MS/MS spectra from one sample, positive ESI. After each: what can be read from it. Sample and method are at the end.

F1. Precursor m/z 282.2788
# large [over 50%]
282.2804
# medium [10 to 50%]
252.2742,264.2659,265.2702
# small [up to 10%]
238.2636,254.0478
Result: Ion formula C18H36NO+; adduct and structure open. Retention time: 5.5 min.

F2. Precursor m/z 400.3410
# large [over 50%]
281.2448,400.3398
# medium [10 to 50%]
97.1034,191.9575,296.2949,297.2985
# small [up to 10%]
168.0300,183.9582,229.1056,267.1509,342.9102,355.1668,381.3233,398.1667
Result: Ion formula C23H46NO4+; adduct and structure open. Retention time: 5.7 min.

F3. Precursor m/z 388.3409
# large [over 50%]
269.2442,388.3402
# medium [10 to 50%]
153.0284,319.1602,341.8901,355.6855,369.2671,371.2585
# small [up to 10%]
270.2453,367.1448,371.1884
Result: Ion formula C22H46NO4+; adduct and structure open. This scan alone may not settle the call. Much of the strong signal is not assigned to this ion. Retention time: 5.7 min.

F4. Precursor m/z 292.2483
# large [over 50%]
257.2095 [C15H29O3+]
# medium [10 to 50%]
97.1040,109.1028,183.1716,184.1757,275.1553,275.2226 [C15H31O4+]
# small [up to 10%]
154.0920,223.0517,240.8952,250.9689,251.1698,258.2147,259.2145
Result: Tentative composition C15H34NO4+. Another ion of the same compound would help confirm this. (p = 0.71). Retention time: 5.8 min.

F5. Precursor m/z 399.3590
# large [over 50%]
296.2941 [C19H38NO+]
# medium [10 to 50%]
297.2984,399.3586 [C23H47N2O3+ precursor]
Result: Likely pendecamaine, CCCCCCCCCCCCCCCC(=O)NCCC[N+](C)(C)CC(=O)[O-] or a close isomer (C23H46N2O3, [M+H]+). Likely class: Carboxylic acids and derivatives. (p = 0.80). Retention time: 5.8 min.
Chance of each structure for C23H46N2O3 [M+H]+: pendecamaine, CCCCCCCCCCCCCCCC(=O)NCCC[N+](C)(C)CC(=O)[O-]: 0.80; not listed: 0.20

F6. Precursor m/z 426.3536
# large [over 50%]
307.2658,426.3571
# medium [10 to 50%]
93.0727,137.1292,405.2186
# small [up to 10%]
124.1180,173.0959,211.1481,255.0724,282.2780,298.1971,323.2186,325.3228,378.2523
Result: Tentative composition C25H48NO4+. This scan alone may not settle the call. Retention time: 5.8 min.

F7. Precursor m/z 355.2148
# large [over 50%]
107.0695 [C4H11O3+]
# medium [10 to 50%]
187.0285,275.2578 [C16H35O3+],313.2946,331.3035,332.3073
# small [up to 10%]
89.0600 [C4H9O2+],108.0743,135.0847 [C6H15OS+],143.0083,219.1030,265.2357,276.2589,311.3178
Result: Ion C16H35O6S+, likely [M+H]+ of C16H34O6S; structure open. This scan alone may not settle the call. (p = 0.70). Retention time: 5.9 min.
Chance of each structure for C16H34O6S [M+H]+: 2-(2-dodecoxyethoxy)ethyl hydrogen sulfate, CCCCCCCCCCCCOCCOCCOS(=O)(=O)O: 0.29; dodecyl 2-(2-hydroxyethoxy)ethyl sulfate, CCCCCCCCCCCCOS(=O)(=O)OCCOCCO: 0.09; not listed: 0.62

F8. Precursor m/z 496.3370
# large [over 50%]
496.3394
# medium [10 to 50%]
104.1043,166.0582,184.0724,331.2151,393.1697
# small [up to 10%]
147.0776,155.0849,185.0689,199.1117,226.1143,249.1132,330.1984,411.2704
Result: Ion formula C24H51NO7P+; adduct and structure open. This scan alone may not settle the call. Retention time: 5.9 min.

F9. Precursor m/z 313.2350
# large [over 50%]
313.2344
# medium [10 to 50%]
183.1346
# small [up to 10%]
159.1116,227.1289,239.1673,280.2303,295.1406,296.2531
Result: Tentative composition C18H33O4+. This scan alone may not settle the call. Retention time: 5.9 min.

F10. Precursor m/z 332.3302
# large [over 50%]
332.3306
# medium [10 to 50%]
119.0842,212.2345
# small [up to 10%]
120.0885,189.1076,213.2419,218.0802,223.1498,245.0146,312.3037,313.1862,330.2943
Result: Tentative composition C23H42N+. Retention time: 6.0 min.

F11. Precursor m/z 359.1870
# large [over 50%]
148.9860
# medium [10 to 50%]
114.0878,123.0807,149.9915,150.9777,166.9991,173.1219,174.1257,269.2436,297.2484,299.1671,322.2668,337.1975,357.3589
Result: Ion formula C16H32NaO5S+; adduct and structure open. This scan alone may not settle the call. Retention time: 6.0 min.

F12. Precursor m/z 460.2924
# large [over 50%]
363.3116 [C20H43O5+]
# medium [10 to 50%]
195.1213,364.3175
# small [up to 10%]
103.0747 [C5H11O2+],109.0695,159.1163 [C12H15+],213.2191,240.9512,341.2422,353.1548,365.3184,380.3453,435.1375,458.3888
Result: Tentatively CCCCCCCCCCCCOCCOCCOCCOCCOS(=O)(=O)O or a related isomer (C20H42O8S, [M+NH4]+). Likely class: Organic sulfuric acids and derivatives. This scan alone may not settle the call. (p = 0.59). Retention time: 6.1 min.
Chance of each structure for C20H42O8S [M+NH4]+: CCCCCCCCCCCCOCCOCCOCCOCCOS(=O)(=O)O: 0.59; not listed: 0.41

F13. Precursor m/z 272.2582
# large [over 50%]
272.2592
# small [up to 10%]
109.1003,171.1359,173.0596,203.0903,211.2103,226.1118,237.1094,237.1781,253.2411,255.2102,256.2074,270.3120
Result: Tentative composition C16H34NO2+. Retention time: 6.1 min.

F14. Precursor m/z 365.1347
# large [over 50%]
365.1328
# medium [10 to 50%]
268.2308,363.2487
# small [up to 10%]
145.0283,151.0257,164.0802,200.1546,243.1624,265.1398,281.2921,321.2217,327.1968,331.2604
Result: Tentative composition C20H22NaO5+. This scan alone may not settle the call. Retention time: 6.1 min.

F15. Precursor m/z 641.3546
# large [over 50%]
561.4011 [C28H58NaO9+]
# medium [10 to 50%]
562.4032,563.4106
# small [up to 10%]
97.0607,148.1180,157.1183,203.1820 [C12H27S+],233.1788,257.2242,304.1156,317.0645,409.3258 [C23H46NaO4+],437.0750,558.4410
Result: Ion C28H58NaO12S+, likely [M+Na]+ of C28H58O12S; structure open. Another ion of the same compound would help confirm this. (p = 0.81). Retention time: 6.2 min.

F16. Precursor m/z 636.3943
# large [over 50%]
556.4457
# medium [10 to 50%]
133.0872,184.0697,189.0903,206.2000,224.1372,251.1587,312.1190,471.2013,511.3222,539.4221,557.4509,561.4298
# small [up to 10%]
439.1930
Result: Tentative composition C28H62NO12S+. This scan alone may not settle the call. Retention time: 6.2 min.

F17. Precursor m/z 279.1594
# large [over 50%]
149.0235 [C8H5O3+]
# medium [10 to 50%]
150.0261,205.0889
# small [up to 10%]
97.0646 [C6H9O+],111.0446,131.0863 [C10H11+],177.0135,206.0863,223.0932,237.0614,261.2388,263.2427
Result: Ion C16H23O4+, likely [M+H]+ of C16H22O4; structure open. Likely class: Benzene and substituted derivatives. This scan alone may not settle the call. (p = 0.82). Retention time: 6.3 min.
Chance of each structure for C16H22O4 [M+H]+: Dibutyl phthalate, CCCCOC(=O)c1ccccc1C(=O)OCCCC: 0.30; Diisobutyl phthalate, CC(C)COC(=O)c1ccccc1C(=O)OCC(C)C: 0.03; not listed: 0.67

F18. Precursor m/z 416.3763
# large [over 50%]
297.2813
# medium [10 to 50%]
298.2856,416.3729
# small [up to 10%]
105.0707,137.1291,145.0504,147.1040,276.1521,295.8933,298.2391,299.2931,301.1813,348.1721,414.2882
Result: Tentative composition C24H50NO4+. This scan alone may not settle the call. Retention time: 6.3 min.

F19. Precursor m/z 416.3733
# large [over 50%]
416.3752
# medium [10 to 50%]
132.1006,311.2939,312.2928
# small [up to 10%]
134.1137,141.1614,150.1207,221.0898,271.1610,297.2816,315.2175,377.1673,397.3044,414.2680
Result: Tentative composition C24H50NO4+. Retention time: 6.4 min.

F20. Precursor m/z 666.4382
# large [over 50%]
184.0730 [C5H15NO4P+],666.4324 [C33H65NO10P+ precursor]
# small [up to 10%]
115.0768,145.1372,177.1162,185.0737,243.1201,300.1422,398.3547,551.5248,595.4047,663.2068,663.4546,664.4666
Result: Ion C33H65NO10P+, likely [M+H]+ of C33H64NO10P; structure open. This scan alone may not settle the call. (p = 0.72). Retention time: 6.5 min.

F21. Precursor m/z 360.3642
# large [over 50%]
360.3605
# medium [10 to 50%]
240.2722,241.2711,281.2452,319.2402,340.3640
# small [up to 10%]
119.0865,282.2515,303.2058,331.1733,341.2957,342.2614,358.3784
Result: Ion formula C25H46N+; adduct and structure open. This scan alone may not settle the call. Retention time: 6.5 min.

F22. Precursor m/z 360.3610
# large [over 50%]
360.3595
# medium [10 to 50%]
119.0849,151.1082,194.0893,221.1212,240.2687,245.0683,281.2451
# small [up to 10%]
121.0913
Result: Tentative composition C25H46N+. Retention time: 6.5 min.

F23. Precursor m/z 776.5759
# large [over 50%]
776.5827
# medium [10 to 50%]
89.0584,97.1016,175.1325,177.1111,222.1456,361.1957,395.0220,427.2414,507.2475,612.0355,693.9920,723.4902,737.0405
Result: Fragments with one fitting formula: 97.1016 C7H13+, 89.0584 C4H9O2+. Retention time: 6.5 min.

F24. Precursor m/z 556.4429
# large [over 50%]
556.4439 [C28H62NO9+ precursor]
# medium [10 to 50%]
133.0880,539.4172 [C28H59O9+]
# small [up to 10%]
87.0463,89.0602 [C4H9O2+],97.0997,135.0970,177.1120 [C8H17O4+],210.1070,213.2205 [C14H29O+],221.1376 [C10H21O5+],371.2186,385.2143,540.4206
Result: Tentative composition C28H62NO9+. Likely class: Organooxygen compounds. (p = 0.89). Retention time: 6.6 min.

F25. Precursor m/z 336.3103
# large [over 50%]
319.2842 [C18H39O4+]
# medium [10 to 50%]
89.0588,151.0970 [C6H15O4+],320.2844
# small [up to 10%]
127.1501,163.0741,179.0958,257.2460 [C16H33O2+],275.2542,297.2522
Result: Tentatively Triethylene Glycol Monododecyl Ether, CCCCCCCCCCCCOCCOCCOCCO or a related isomer (C18H38O4, [M+NH4]+). (p = 0.59). Retention time: 6.6 min.
Chance of each structure for C18H38O4 [M+NH4]+: Triethylene Glycol Monododecyl Ether, CCCCCCCCCCCCOCCOCCOCCO: 0.59; 2-[2-[2-(9-methylundecoxy)ethoxy]ethoxy]ethanol, CCC(C)CCCCCCCCOCCOCCOCCO: 0.05; 2-[2-[2-(5-methylundecoxy)ethoxy]ethoxy]ethanol, CCCCCCC(C)CCCCOCCOCCOCCO: 0.03; 2-[2-[2-(10-methylundecoxy)ethoxy]ethoxy]ethanol, CC(C)CCCCCCCCCOCCOCCOCCO: 0.03; not listed: 0.30

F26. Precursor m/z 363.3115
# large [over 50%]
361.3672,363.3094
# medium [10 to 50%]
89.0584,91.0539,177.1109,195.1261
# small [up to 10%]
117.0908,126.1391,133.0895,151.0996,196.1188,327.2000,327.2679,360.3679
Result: Tentative composition C20H43O5+. Retention time: 6.6 min.

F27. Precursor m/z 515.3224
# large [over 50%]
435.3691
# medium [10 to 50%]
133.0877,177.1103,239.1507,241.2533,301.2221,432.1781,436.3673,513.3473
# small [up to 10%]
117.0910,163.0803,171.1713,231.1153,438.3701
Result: Tentative composition C24H51O9S+. This scan alone may not settle the call. Retention time: 6.8 min.

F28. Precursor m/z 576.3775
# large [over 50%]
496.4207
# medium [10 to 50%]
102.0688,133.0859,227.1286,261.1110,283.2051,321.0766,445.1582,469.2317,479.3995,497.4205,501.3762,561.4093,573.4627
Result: Tentative composition C26H58NO10S+. Another ion of the same compound would help confirm this. Retention time: 6.9 min.

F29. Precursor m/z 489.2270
# large [over 50%]
105.0691 [C8H9+]
# medium [10 to 50%]
119.0474,249.1099 [C14H17O4+],369.1675 [C22H25O5+],487.3571,489.2244 [C30H33O6+ precursor]
# small [up to 10%]
106.0738,109.1054,152.0598,173.0978,270.1437,281.2458,293.0950,383.1632 [C26H23O3+]
Result: Tentative composition C30H33O6+. Another ion of the same compound would help confirm this. (p = 0.90). Retention time: 6.9 min.

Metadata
Organism or sample type: Homo sapiens
Mass spectrometer: maXis
Preparation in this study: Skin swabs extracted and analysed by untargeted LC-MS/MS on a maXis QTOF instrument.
Clinical group: healthy
Material: skin swab
Data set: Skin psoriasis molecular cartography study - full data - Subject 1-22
Keywords: Skin, Psoriasis
